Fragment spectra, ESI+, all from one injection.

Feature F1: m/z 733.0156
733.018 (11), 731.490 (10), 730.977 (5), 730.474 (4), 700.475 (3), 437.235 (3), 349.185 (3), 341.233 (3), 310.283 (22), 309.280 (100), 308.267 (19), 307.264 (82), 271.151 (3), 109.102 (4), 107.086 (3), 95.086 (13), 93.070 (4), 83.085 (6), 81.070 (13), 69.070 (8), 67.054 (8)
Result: Small ions: 95.086 C7H11+, 83.085 C6H11+, 81.070 C6H9+, 69.070 C5H9+, 67.054 C5H7+. Retention time: 1506 s.

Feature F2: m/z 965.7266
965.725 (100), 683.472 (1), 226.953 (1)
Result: Tentative composition C54H102NaO12+. A better scan would help confirm this. Retention time: 1511 s.

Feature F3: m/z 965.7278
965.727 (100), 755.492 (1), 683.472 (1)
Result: [M+Na]+ of C54H102O12; a weak lead is CCCCCCCCC=CCCCCCCCC(=O)OCCOCCOCCOCCOCCOCCOCCOCCOCCOC(=O)CCCCCCCC=CCCCCCCCC or something close to it. A better scan would help confirm this. Confidence 0.67. Retention time: 1514 s.
Peak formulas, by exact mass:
- 755.492 C39H72NaO12+
- 965.727 C54H102NaO12+ (precursor)
Structure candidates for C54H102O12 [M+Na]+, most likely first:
- CCCCCCCCC=CCCCCCCCC(=O)OCCOCCOCCOCCOCCOCCOCCOCCOCCOC(=O)CCCCCCCC=CCCCCCCCC (0.67)
- something else (0.33)

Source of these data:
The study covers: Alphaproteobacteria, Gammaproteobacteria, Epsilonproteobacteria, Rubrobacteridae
Acquired on: maXis
Material: bacterial cells
Method: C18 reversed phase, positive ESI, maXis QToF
Extract: acetone extract of biomass
Study: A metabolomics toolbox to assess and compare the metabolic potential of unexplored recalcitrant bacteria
